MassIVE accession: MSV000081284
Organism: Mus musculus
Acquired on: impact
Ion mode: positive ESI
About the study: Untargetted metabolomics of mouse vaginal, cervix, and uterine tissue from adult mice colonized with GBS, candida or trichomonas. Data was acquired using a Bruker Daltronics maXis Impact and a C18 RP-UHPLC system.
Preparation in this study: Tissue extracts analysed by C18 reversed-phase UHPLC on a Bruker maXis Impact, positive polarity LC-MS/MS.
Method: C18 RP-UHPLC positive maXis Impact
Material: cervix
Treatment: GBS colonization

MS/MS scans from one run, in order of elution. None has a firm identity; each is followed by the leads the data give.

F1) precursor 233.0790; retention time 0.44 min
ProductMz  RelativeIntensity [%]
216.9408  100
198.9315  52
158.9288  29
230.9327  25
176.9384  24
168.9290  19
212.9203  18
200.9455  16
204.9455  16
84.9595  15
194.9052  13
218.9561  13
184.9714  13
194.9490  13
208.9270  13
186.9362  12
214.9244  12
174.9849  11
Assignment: Likely inorganic or metal-containing ion. (p = 0.80)

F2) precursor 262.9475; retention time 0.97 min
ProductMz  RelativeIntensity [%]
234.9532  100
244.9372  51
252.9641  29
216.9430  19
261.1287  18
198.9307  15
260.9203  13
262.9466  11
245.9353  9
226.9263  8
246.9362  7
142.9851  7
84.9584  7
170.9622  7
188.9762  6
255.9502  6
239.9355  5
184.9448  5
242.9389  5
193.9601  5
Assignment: Precursor loses H2O to 244.9372, CO to 234.9532, CH2O2 to 216.9430, CH2O2 + H2O to 198.9307. No formula scored well. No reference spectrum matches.

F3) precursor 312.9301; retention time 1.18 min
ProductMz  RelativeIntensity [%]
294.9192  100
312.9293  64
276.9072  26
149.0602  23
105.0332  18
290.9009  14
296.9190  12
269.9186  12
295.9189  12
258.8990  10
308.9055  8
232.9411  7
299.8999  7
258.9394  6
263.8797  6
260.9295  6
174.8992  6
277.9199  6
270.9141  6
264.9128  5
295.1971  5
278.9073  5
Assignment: Precursor loses H2O to 294.9192, 3 H2O to 258.8990. No formula scored well. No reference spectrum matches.

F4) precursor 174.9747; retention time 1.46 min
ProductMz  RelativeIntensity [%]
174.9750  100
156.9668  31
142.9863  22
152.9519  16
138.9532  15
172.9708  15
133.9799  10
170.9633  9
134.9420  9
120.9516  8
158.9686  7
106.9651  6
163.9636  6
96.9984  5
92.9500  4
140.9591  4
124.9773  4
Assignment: Likely inorganic or metal-containing ion. (p = 0.80)

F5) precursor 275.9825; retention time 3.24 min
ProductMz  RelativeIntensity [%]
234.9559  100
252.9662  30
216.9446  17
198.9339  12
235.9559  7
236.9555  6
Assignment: Likely inorganic or metal-containing ion. (p = 0.80)

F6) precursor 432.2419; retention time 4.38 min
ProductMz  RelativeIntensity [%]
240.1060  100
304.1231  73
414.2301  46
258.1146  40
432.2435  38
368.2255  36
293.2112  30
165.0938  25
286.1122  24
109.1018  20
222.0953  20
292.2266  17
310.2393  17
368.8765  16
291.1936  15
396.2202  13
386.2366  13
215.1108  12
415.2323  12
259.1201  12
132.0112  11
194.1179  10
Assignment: Precursor loses H2O to 414.2301, 2 H2O to 396.2202, CH2O2 to 386.2366, CH2O2 + H2O to 368.2255. Formula candidates: C21H38NO6S+, score 0.77. If right, neutral C21H37NO6S, [M+H]+. Under C21H38NO6S+: fragment formulas: 414.2301 C21H36NO5S+, 396.2202 C21H34NO4S+, 386.2366 C20H36NO4S+, 368.2255 C20H34NO3S+, 310.2393 C18H32NO3+, 304.1231 C13H22NO5S+, 293.2112 C18H29O3+, 292.2266 C18H30NO2+, 286.1122 C13H20NO4S+, 258.1146 C12H20NO3S+, 240.1060 C12H18NO2S+, 222.0953 C12H16NOS+, 215.1108 C11H19O2S+, 194.1179 C11H16NO2+, 165.0938 C7H17O2S+, 132.0112 C4H6NO2S+, 109.1018 C8H13+. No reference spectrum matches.

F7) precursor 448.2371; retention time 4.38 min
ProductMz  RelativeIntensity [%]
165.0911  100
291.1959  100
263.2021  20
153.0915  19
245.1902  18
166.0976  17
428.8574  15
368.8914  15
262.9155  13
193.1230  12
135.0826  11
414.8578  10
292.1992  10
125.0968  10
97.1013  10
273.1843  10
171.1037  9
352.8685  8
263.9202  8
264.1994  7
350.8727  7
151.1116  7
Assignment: Low-mass fragments fit 97.1013 C7H13+. No formula scored well. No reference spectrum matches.

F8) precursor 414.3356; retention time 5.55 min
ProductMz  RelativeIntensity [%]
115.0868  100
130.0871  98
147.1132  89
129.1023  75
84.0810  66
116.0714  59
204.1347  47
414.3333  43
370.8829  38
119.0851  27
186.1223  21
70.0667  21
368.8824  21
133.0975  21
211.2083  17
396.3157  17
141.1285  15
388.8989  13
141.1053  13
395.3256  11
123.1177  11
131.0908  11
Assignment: Low-mass fragments fit 123.1177 C9H15+, 116.0714 C5H10NO2+, 115.0868 C5H11N2O+, 84.0810 C5H10N+. No formula scored well. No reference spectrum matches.

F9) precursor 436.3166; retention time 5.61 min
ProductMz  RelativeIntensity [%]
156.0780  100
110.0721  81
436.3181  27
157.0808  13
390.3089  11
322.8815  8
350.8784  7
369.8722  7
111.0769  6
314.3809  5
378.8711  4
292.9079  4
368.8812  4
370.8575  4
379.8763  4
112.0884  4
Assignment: Formula candidates: C24H42N3O4+, score 0.16. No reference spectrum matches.

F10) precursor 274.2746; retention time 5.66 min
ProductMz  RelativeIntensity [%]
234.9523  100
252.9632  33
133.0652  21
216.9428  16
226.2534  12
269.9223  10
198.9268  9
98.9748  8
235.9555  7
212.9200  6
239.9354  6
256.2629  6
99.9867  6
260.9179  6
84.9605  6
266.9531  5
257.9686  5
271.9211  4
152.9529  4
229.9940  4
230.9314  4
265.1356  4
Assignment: Likely inorganic or metal-containing ion. (p = 0.80)

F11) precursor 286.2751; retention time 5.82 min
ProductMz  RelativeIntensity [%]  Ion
268.2646  100  C17H34NO+
238.2542  59  C16H32N+
250.2538  41  C17H32N+
269.2679  13
251.2591  9
95.0862  7  C7H11+
82.0660  7  C5H8N+
81.0703  7  C6H9+
79.0547  7  C6H7+
96.0798  6  C6H10N+
93.0706  5  C7H9+
239.2560  5
269.9230  5
83.0863  4  C6H11+
67.0546  4  C5H7+
97.1009  4  C7H13+
109.0993  4
248.2377  4
107.0869  4
Assignment: C17H36NO2+; most likely C17H35NO2 as [M+H]+. No structure assigned. Class: Organooxygen compounds. (p = 0.96)

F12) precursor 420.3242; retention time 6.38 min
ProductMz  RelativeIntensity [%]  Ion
156.0773  100  C6H10N3O2+
110.0719  96  C5H8N3+
339.2220  42
331.2151  18
357.2310  17
420.3242  12  precursor
111.0755  9
321.2142  8
343.1997  7
163.0177  7
340.2261  7
313.2060  6
157.0803  6
124.9989  5  C4HN2O3+
216.9776  5
308.9095  4
321.9003  4
95.0846  4
184.0756  3
Assignment: A weak lead: FA 18:1 amide of histidine, C24H41N3O3, [M+H]+. (p = 0.55)

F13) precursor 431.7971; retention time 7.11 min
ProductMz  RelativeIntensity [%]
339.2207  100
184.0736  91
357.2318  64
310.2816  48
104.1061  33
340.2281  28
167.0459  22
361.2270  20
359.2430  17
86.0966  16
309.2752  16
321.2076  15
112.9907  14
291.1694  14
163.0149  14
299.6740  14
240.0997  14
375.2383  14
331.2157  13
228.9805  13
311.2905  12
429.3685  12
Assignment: Low-mass fragments fit 104.1061 C5H14NO+, 86.0966 C5H12N+. No formula scored well. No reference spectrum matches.

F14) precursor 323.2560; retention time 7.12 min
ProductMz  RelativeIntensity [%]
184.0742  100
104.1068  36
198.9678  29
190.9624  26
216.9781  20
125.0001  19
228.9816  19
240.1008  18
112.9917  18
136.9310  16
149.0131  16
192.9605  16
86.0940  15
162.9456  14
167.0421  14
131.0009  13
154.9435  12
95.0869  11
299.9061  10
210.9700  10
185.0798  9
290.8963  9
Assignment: Low-mass fragments fit 104.1068 C5H14NO+, 95.0869 C7H11+. No formula scored well. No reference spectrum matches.

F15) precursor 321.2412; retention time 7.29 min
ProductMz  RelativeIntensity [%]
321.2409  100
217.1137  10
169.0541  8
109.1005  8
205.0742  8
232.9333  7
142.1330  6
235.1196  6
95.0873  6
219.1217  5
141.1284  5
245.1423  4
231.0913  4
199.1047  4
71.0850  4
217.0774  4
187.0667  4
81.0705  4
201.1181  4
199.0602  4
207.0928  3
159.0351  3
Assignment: Composition C18H34NaO3+; not identified further. Another ion of the same compound would help confirm this.

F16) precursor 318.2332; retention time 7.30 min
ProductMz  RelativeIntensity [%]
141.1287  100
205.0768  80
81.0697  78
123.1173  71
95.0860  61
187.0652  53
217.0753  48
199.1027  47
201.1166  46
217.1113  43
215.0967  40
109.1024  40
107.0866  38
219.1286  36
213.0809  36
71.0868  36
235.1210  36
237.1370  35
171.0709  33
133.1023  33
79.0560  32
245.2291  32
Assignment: Low-mass fragments fit 141.1287 C9H17O+, 123.1173 C9H15+, 109.1024 C8H13+, 107.0866 C8H11+, 95.0860 C7H11+, 81.0697 C6H9+, 71.0868 C5H11+. No formula scored well. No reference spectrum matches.

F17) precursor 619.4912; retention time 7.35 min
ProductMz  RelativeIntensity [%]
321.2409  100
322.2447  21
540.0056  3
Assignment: Ion formula probably C36H68NaO6+. (p = 0.82)

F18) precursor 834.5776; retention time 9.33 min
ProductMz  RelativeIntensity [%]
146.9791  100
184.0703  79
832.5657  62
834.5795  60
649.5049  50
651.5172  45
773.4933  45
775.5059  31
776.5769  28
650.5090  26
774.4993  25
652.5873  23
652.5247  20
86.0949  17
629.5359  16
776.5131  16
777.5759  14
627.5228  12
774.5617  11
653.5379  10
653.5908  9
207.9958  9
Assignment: Precursor loses C3H9N to 775.5059, C2H4O2 to 774.5617. No formula scored well. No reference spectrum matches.

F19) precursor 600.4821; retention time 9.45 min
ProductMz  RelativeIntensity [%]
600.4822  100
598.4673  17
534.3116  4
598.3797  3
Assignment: Ion formula probably C34H66NO7+.

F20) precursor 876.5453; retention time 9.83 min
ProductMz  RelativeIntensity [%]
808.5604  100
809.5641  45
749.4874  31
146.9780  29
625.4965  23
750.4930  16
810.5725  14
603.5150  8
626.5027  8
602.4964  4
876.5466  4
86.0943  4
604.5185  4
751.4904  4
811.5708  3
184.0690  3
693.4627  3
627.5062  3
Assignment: Ion formula probably C46H80NNaO11P+. This scan alone may not settle the call.

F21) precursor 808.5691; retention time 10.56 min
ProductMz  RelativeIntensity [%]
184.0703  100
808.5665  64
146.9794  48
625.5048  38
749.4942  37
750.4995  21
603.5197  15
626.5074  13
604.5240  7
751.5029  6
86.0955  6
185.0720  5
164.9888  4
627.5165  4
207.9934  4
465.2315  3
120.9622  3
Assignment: Precursor loses C3H9N to 749.4942. Low-mass fragments fit 86.0955 C5H12N+. No formula scored well. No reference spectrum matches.

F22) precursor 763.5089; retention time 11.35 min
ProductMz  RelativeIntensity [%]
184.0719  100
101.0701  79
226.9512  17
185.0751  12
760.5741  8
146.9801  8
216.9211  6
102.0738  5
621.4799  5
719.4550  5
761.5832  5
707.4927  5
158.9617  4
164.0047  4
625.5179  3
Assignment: Ion formula probably C41H74NNaO8P+. The selected precursor is its M+1 isotope peak.

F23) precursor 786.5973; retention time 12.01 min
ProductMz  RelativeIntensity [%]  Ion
184.0737  100  C5H15NO4P+
226.9506  11
786.6013  10  precursor
185.0762  8
146.9817  6
724.5012  5
783.5673  4
600.5059  3
243.9429  3
784.4965  3
Assignment: Ion formula probably C44H85NO8P+. This scan alone may not settle the call. (p = 0.83)

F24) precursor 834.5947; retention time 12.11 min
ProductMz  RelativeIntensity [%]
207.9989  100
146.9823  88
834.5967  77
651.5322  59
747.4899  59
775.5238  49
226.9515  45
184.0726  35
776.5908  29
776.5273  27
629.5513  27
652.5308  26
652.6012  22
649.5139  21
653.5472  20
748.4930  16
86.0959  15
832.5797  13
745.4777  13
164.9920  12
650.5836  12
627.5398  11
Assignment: Precursor loses C3H9N to 775.5238. Low-mass fragments fit 86.0959 C5H12N+. No formula scored well. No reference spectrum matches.
